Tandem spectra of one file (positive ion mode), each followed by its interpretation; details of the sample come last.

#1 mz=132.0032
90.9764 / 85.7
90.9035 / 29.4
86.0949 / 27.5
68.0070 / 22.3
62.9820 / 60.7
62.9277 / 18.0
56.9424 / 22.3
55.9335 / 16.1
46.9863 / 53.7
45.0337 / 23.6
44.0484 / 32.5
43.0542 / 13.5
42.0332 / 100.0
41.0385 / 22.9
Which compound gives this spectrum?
Likely inorganic or metal-containing ion. (p = 0.80). Retention 68 s.

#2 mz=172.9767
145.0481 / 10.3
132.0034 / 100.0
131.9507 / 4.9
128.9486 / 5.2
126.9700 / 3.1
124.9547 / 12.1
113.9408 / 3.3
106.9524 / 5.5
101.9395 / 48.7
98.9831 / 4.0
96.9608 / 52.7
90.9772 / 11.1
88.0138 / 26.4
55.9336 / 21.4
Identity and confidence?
Likely inorganic or metal-containing ion. (p = 0.80). Retention 69 s.

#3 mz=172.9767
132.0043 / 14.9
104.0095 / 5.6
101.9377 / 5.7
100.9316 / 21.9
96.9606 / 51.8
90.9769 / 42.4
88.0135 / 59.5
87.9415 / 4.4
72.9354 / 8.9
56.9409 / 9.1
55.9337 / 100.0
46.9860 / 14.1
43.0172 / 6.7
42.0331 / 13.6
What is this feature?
Likely inorganic or metal-containing ion. (p = 0.80). Retention 69 s.

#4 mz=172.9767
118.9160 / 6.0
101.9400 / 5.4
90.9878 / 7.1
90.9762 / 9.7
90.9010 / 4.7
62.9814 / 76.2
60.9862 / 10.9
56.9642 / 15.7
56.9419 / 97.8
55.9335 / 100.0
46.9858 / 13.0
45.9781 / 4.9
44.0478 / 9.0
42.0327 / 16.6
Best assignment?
Likely inorganic or metal-containing ion. (p = 0.80). Retention 69 s.

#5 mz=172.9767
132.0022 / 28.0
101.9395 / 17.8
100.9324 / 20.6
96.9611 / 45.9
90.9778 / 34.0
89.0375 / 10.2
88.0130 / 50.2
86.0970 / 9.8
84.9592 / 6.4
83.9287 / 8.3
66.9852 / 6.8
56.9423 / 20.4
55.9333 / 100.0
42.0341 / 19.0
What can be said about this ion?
Likely inorganic or metal-containing ion. (p = 0.80). Retention 70 s.

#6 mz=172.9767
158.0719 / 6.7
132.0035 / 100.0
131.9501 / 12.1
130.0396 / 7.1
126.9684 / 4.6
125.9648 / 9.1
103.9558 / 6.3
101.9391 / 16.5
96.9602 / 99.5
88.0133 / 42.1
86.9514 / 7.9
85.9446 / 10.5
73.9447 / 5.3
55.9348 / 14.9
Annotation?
Likely inorganic or metal-containing ion. (p = 0.80). Retention 73 s.

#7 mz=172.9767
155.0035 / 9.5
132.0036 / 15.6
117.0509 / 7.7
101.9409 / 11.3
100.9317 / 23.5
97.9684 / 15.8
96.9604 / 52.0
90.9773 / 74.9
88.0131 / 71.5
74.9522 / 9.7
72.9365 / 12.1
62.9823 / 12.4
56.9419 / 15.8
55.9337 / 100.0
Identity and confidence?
Likely inorganic or metal-containing ion. (p = 0.80). Retention 73 s.

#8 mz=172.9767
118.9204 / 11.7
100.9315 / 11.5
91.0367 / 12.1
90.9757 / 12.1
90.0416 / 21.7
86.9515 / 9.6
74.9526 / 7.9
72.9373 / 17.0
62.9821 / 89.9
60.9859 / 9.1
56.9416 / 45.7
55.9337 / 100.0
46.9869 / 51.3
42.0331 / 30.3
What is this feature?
Likely inorganic or metal-containing ion. (p = 0.80). Retention 73 s.

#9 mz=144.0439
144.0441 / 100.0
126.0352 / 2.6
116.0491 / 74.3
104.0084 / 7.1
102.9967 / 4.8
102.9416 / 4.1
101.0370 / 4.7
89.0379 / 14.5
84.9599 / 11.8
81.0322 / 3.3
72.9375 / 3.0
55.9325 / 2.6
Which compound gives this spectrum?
Losses from the precursor: CO to 116.0491. Likely formula C9H5NO ([M+H]+, ion C9H6NO+). A better scan would help confirm this. (p = 0.79). Retention 73 s.

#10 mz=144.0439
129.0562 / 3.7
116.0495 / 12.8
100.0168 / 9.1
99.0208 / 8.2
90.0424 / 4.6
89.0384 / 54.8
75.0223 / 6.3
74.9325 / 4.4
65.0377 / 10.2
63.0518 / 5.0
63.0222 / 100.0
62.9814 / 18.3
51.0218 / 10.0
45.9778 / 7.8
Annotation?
Losses from the precursor: CO to 116.0495. Likely formula C9H5NO ([M+H]+, ion C9H6NO+). A better scan would help confirm this. (p = 0.79). Retention 73 s.

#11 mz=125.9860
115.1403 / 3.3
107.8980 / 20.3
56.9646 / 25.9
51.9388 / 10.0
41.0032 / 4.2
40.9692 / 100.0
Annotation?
Likely inorganic or metal-containing ion. (p = 0.80). Retention 75 s.

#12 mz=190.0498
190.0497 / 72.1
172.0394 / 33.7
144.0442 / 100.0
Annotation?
Losses from the precursor: H2O to 172.0394, CH2O2 to 144.0442. [M+H]+ of C10H7NO3, probably Kynurenic acid, O=C(O)c1cc(=O)c2ccccc2[nH]1. (p = 0.78). Retention 75 s.
Candidates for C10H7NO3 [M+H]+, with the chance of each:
78% Kynurenic acid, O=C(O)c1cc(=O)c2ccccc2[nH]1
4% 8-hydroxy-2-quinolinecarboxylic acid, O=C(O)c1ccc2cccc(O)c2n1
18% something else

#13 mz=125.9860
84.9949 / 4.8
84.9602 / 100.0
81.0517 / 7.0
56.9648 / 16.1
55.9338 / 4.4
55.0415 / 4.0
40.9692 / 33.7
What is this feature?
Likely inorganic or metal-containing ion. (p = 0.80). Retention 76 s.

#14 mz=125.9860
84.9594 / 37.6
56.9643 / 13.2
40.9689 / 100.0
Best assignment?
Likely inorganic or metal-containing ion. (p = 0.80). Retention 76 s.

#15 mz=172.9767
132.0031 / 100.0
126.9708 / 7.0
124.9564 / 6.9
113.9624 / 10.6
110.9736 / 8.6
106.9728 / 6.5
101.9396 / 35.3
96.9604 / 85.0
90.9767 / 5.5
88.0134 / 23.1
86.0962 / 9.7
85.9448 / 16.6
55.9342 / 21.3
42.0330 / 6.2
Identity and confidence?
Likely inorganic or metal-containing ion. (p = 0.80). Retention 76 s.

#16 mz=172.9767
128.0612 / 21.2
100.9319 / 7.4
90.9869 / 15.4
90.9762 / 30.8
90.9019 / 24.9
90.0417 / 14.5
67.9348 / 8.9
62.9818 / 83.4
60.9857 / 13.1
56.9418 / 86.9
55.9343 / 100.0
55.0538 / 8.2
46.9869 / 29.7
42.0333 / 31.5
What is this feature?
Likely inorganic or metal-containing ion. (p = 0.80). Retention 76 s.

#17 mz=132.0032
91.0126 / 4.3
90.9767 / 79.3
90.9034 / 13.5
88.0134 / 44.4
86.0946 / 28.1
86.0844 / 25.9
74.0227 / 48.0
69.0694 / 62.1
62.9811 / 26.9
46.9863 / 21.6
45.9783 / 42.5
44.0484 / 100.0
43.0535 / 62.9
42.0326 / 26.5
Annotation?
Probably not a sample metabolite as such: salt cluster ion, C3H4NO2Na2+. (p = 0.97). Retention 76 s.

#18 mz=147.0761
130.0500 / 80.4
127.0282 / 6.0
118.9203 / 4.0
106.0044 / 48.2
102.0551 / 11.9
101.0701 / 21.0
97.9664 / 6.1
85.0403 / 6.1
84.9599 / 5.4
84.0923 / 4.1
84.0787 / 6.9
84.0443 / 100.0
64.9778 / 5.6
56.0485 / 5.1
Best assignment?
Losses from the precursor: NH3 to 130.0500, CH3NO to 102.0551, CH2O2 to 101.0701. Likely formula C5H10N2O3 ([M+H]+, ion C5H11N2O3+). A better scan would help confirm this. (p = 0.86). Retention 77 s.
Candidates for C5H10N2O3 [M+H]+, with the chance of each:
24% Glutamine, NC(=O)CCC(N)C(=O)O
3% [(1R)-1,4-diamino-4-oxobutyl] formate, NC(=O)CCC(N)OC=O
73% something else

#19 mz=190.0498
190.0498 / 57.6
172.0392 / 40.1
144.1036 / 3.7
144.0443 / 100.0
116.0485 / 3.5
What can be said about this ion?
Losses from the precursor: H2O to 172.0392, CH2O2 to 144.0443. Assigned ions: 172.0392 C10H6NO2+, 144.0443 C9H6NO+. [M+H]+ of C10H7NO3, probably Kynurenic acid, O=C(O)c1cc(=O)c2ccccc2[nH]1. (p = 0.78). Retention 77 s.
Candidates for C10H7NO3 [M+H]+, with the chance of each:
78% Kynurenic acid, O=C(O)c1cc(=O)c2ccccc2[nH]1
4% 8-hydroxy-2-quinolinecarboxylic acid, O=C(O)c1ccc2cccc(O)c2n1
18% something else

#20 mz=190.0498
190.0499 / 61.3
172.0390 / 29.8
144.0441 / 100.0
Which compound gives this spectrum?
Losses from the precursor: H2O to 172.0390, CH2O2 to 144.0441. [M+H]+ of C10H7NO3, probably Kynurenic acid, O=C(O)c1cc(=O)c2ccccc2[nH]1. (p = 0.78). Retention 79 s.
Candidates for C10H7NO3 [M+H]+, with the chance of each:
78% Kynurenic acid, O=C(O)c1cc(=O)c2ccccc2[nH]1
4% 8-hydroxy-2-quinolinecarboxylic acid, O=C(O)c1ccc2cccc(O)c2n1
18% something else

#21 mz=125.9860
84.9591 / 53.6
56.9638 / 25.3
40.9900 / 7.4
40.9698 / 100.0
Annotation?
Likely inorganic or metal-containing ion. (p = 0.80). Retention 80 s.

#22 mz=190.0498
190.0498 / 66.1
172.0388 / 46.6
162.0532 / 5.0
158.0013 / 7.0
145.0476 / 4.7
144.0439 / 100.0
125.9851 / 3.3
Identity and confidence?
Losses from the precursor: H2O to 172.0388, CH2O2 to 144.0439. [M+H]+ of C10H7NO3, probably Kynurenic acid, O=C(O)c1cc(=O)c2ccccc2[nH]1. (p = 0.78). Retention 81 s.
Candidates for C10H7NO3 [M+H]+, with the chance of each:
78% Kynurenic acid, O=C(O)c1cc(=O)c2ccccc2[nH]1
4% 8-hydroxy-2-quinolinecarboxylic acid, O=C(O)c1ccc2cccc(O)c2n1
18% something else

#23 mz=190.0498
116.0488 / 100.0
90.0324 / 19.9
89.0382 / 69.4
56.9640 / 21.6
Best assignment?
Losses from the precursor: C2H2O3 to 116.0488. Peaks explained: 116.0488 C8H6N+, 89.0382 C7H5+. [M+H]+ of C10H7NO3, probably Kynurenic acid, O=C(O)c1cc(=O)c2ccccc2[nH]1. Class: Quinolines and derivatives. (p = 0.84). Retention 84 s.
Candidates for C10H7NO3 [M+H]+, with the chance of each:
84% Kynurenic acid, O=C(O)c1cc(=O)c2ccccc2[nH]1
16% something else

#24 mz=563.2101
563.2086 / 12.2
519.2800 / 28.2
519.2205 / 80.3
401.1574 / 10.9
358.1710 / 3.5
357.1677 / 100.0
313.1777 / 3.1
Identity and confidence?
Losses from the precursor: CO2 to 519.2205, C6H10O5 to 401.1574. Tentative composition C26H36NaO12+. A better scan would help confirm this. (p = 0.78). Retention 87 s.

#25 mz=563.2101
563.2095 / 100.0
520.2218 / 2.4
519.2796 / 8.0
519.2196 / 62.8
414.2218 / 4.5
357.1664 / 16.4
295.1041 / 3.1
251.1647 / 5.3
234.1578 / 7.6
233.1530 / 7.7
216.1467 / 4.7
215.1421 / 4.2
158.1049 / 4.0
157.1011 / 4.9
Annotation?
Losses from the precursor: CO2 to 519.2196. Tentative composition C26H36NaO12+. A better scan would help confirm this. (p = 0.78). Retention 88 s.

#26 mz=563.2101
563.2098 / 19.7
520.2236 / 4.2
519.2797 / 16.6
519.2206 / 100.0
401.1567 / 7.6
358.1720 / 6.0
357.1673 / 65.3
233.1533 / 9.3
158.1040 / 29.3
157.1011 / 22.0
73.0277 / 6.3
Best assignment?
Losses from the precursor: CO2 to 519.2206. Tentative composition C26H36NaO12+. A better scan would help confirm this. (p = 0.78). Retention 88 s.

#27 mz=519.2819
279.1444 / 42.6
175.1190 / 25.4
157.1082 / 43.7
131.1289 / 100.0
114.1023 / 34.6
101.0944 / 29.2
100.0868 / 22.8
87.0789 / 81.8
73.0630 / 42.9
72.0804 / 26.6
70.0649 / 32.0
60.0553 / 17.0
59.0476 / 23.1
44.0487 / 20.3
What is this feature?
Fragments with one fitting formula: 131.1289 C5H15N4+, 114.1023 C5H12N3+, 72.0804 C4H10N+, 70.0649 C4H8N+, 44.0487 C2H6N+. Possible markers: 70.0649 (proline immonium). Formula: undetermined. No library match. Retention 91 s.

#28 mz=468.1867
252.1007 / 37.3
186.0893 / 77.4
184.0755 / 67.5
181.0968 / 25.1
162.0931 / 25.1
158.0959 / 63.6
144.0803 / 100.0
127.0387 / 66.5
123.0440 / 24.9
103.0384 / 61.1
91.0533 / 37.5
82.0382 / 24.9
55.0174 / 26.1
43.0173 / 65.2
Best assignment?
Losses from the precursor: C12H20O10 to 144.0803. Fragments with one fitting formula: 158.0959 C11H12N+, 144.0803 C10H10N+, 127.0387 C6H7O3+, 103.0384 C4H7O3+, 43.0173 C2H3O+. Formula: undetermined. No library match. Retention 91 s.

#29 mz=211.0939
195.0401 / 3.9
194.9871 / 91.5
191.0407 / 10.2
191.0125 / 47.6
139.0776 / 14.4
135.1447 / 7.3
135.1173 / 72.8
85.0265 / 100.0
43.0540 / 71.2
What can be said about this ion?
Assigned ions: 85.0265 C2H6NaO2+, 43.0540 C3H7+. Tentative composition C9H16NaO4+. Some main peaks are unassigned, so the spectrum may be mixed. Retention 92 s.

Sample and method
Species: Thapsia garganica
Preparation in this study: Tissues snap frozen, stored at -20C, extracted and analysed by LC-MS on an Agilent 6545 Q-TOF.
Title: Thapsia Chemical Defense
Repository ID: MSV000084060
